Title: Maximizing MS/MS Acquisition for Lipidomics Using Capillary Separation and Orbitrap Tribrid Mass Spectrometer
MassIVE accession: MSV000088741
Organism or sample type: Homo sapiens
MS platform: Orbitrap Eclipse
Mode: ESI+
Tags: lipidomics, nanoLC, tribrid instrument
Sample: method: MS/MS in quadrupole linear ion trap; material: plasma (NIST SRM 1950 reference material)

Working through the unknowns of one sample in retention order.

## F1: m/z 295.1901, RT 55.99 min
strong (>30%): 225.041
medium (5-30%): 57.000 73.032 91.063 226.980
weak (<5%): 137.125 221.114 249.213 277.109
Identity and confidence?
Best ion formula, uncertain: C17H27O4+. Another ion of the same compound would help confirm this. Some main peaks are unassigned, so the spectrum may be mixed.

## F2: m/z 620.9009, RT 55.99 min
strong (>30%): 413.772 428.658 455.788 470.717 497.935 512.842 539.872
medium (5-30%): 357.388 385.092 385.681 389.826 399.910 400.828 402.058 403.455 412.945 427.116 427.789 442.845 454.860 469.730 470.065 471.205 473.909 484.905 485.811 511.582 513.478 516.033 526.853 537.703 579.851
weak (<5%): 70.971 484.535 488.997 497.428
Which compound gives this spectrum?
Likely inorganic or metal-containing ion.

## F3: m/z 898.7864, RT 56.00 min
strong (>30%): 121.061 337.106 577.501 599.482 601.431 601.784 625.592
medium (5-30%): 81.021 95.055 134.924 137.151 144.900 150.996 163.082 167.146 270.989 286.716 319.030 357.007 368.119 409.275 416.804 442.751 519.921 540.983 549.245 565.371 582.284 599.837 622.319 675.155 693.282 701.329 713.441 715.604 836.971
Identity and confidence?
The ion is C57H104NO6+. Some main peaks are unassigned, so the spectrum may be mixed.

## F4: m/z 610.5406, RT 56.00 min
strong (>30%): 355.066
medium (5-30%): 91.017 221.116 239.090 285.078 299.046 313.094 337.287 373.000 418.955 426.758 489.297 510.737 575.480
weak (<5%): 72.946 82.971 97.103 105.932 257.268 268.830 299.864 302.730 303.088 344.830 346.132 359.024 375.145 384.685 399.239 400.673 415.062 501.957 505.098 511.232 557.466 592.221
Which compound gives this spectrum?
Best ion formula, uncertain: C37H72NO5+. A better scan would help confirm this. Some main peaks are unassigned, so the spectrum may be mixed.

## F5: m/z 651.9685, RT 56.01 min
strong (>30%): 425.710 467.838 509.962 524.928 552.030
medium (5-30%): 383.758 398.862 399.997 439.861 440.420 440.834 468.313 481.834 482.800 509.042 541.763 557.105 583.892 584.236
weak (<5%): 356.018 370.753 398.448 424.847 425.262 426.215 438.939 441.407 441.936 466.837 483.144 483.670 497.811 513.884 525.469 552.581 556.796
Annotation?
Likely inorganic or metal-containing ion.

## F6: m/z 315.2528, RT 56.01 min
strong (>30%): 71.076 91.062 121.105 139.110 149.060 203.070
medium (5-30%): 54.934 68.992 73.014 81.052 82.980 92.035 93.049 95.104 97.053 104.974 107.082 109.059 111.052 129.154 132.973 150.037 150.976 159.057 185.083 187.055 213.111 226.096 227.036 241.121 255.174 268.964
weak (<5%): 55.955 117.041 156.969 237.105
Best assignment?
Best ion formula, uncertain: C18H35O4+. Some main peaks are unassigned, so the spectrum may be mixed.

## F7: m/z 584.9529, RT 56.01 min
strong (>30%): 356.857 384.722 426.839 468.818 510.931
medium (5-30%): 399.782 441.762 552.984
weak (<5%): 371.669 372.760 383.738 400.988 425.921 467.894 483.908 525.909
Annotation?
Likely inorganic or metal-containing ion.

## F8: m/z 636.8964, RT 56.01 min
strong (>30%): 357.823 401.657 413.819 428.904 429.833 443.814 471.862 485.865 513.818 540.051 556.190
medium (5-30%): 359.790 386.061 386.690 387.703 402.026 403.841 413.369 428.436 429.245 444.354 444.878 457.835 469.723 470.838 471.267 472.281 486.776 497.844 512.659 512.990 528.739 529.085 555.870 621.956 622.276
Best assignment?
Likely inorganic or metal-containing ion.

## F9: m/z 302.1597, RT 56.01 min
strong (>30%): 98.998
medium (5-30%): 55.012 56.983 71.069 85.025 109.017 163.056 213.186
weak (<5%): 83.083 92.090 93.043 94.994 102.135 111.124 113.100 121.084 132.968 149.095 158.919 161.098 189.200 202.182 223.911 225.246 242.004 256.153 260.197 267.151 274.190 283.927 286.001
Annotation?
The ion is C14H24NO6+. A better scan would help confirm this. Some main peaks are unassigned, so the spectrum may be mixed.

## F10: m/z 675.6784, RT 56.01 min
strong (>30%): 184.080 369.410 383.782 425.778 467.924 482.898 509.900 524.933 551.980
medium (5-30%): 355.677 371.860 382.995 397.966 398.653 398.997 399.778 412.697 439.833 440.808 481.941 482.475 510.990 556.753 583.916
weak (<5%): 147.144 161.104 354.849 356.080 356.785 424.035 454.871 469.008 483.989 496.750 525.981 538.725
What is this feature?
Likely inorganic or metal-containing ion.

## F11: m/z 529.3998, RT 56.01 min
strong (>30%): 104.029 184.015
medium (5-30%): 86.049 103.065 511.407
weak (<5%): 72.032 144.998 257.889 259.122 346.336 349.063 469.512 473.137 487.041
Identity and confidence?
Best ion formula, uncertain: C32H53N2O4+.
Ranked candidates for C32H53N2O4 [M]+: Rocuronium, C=CC[N+]1(C2CC3C4CCC5CC(O)C(N6CCOCC6)CC5(C)C4CCC3(C)C2OC(C)=O)CCCC1, p=24%; none of these, p=76%

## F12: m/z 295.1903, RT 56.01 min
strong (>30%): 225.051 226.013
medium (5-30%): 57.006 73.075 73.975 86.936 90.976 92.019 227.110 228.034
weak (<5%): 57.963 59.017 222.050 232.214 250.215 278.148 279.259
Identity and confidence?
Best ion formula, uncertain: C17H27O4+. Another ion of the same compound would help confirm this. Some main peaks are unassigned, so the spectrum may be mixed.

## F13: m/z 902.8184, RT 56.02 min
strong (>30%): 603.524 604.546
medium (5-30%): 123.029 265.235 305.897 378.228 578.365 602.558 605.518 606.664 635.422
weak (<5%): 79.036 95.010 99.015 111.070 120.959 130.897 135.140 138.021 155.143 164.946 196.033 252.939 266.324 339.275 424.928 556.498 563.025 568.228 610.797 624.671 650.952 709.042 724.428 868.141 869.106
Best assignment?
The ion is C57H108NO6+.

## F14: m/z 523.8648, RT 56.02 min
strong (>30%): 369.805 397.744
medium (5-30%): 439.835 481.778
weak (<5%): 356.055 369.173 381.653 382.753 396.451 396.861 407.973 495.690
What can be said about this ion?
Likely inorganic or metal-containing ion.

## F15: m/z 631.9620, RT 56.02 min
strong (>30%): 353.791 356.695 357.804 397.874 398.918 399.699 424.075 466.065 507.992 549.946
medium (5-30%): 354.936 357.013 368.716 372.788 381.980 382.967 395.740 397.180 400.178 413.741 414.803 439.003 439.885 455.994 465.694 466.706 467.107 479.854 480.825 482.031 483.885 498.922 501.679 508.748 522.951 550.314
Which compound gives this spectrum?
Likely inorganic or metal-containing ion.

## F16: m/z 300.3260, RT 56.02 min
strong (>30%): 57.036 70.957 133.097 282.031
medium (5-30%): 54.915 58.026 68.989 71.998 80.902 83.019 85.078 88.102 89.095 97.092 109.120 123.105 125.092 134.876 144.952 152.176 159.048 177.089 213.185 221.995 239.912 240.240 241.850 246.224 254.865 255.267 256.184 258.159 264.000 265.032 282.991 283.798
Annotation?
Best ion formula, uncertain: C19H42NO+. Some main peaks are unassigned, so the spectrum may be mixed.
